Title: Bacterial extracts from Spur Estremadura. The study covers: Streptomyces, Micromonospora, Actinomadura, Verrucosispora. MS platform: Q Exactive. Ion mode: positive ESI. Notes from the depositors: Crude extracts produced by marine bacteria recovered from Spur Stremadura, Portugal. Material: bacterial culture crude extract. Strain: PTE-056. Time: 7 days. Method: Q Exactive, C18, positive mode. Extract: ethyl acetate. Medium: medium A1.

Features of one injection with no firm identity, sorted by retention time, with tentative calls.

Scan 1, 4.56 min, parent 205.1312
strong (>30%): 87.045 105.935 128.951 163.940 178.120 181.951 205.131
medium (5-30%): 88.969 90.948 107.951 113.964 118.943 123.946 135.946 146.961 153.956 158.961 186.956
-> Reads as inorganic or metal-containing ion. This scan alone may not settle the call. Confidence 0.78.

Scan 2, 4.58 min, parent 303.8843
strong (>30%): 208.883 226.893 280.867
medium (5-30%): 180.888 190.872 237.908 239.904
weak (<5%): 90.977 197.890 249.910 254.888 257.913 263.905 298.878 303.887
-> Reads as inorganic or metal-containing ion. Confidence 0.80.

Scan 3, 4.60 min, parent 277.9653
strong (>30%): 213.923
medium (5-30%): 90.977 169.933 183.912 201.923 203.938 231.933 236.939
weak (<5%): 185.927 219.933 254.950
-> Reads as inorganic or metal-containing ion. Confidence 0.80.

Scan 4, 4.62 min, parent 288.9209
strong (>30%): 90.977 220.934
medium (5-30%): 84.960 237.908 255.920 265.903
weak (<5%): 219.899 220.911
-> Reads as inorganic or metal-containing ion. Confidence 0.80.

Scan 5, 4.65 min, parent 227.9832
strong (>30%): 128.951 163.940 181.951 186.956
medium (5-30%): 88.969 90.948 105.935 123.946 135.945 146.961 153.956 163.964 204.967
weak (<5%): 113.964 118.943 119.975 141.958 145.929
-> Reads as inorganic or metal-containing ion. Confidence 0.80.

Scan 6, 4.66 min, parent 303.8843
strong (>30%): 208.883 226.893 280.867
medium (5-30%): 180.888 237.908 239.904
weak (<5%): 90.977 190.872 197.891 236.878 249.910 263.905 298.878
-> Reads as inorganic or metal-containing ion. Confidence 0.80.

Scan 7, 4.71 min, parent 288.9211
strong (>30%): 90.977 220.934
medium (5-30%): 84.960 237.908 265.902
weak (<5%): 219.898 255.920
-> Reads as inorganic or metal-containing ion. Confidence 0.80.

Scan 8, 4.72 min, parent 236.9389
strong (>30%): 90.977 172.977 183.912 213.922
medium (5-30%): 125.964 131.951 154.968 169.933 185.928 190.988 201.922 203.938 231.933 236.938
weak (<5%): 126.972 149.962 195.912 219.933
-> Reads as inorganic or metal-containing ion. Confidence 0.80.

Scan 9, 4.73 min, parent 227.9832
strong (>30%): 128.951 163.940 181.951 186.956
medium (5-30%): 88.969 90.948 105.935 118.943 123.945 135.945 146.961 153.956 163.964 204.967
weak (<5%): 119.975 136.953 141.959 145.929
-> Reads as inorganic or metal-containing ion. Confidence 0.80.

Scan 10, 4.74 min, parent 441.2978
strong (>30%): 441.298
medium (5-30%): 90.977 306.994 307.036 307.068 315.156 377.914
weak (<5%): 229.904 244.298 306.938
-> Best ion formula, uncertain: C26H42NaO4+. This scan alone may not settle the call.

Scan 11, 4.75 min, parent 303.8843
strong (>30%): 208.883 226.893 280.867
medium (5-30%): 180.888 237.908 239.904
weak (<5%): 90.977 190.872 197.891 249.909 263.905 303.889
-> Reads as inorganic or metal-containing ion. Confidence 0.80.

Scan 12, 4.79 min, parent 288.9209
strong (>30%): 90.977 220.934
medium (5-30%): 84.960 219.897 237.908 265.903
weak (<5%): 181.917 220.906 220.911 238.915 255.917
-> Reads as inorganic or metal-containing ion. Confidence 0.80.

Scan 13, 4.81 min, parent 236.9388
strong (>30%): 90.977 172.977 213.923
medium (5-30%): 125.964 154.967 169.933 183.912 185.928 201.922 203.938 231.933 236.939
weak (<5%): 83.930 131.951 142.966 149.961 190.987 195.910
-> Reads as inorganic or metal-containing ion. Confidence 0.80.

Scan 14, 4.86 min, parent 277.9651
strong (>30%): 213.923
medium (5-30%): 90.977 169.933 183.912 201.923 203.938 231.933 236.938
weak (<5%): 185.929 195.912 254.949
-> Reads as inorganic or metal-containing ion. Confidence 0.80.

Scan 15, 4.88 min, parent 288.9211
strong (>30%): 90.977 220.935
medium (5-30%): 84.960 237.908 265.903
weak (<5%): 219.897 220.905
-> Reads as inorganic or metal-containing ion. Confidence 0.80.

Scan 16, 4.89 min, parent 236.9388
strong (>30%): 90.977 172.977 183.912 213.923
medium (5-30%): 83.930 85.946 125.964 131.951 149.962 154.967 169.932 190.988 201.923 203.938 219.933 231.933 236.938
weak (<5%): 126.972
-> Reads as inorganic or metal-containing ion. Confidence 0.80.

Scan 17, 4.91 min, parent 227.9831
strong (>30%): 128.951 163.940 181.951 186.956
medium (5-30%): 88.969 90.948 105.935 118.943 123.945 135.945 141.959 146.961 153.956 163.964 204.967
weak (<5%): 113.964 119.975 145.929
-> Reads as inorganic or metal-containing ion. Confidence 0.80.

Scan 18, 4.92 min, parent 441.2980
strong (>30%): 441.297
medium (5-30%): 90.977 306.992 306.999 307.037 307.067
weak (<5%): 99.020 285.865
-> Best ion formula, uncertain: C26H42NaO4+. This scan alone may not settle the call.

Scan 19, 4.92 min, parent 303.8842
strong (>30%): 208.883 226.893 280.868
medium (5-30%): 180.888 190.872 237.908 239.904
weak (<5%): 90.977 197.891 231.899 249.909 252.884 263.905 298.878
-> Reads as inorganic or metal-containing ion. Confidence 0.80.

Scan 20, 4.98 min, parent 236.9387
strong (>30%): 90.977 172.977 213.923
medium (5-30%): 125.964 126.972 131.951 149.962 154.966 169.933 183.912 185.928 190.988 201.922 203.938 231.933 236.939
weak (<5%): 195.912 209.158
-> Reads as inorganic or metal-containing ion. Confidence 0.80.

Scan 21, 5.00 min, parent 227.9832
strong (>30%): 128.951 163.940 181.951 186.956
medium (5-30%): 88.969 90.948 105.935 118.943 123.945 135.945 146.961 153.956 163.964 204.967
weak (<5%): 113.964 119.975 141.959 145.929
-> Reads as inorganic or metal-containing ion. Confidence 0.80.

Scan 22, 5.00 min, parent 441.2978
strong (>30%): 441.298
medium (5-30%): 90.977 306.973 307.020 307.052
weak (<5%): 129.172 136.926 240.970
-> Best ion formula, uncertain: C26H42NaO4+. This scan alone may not settle the call.

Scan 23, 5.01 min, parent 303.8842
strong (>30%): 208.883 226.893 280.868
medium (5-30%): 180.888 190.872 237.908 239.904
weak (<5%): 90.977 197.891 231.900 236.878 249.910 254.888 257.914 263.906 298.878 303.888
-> Reads as inorganic or metal-containing ion. Confidence 0.80.

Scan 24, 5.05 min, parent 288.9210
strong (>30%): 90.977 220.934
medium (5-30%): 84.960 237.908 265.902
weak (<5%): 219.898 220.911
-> Reads as inorganic or metal-containing ion. Confidence 0.80.

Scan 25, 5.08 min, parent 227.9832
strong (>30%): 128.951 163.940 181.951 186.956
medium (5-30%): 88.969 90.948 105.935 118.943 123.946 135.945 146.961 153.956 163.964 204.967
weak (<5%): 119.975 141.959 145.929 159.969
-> Reads as inorganic or metal-containing ion. Confidence 0.80.
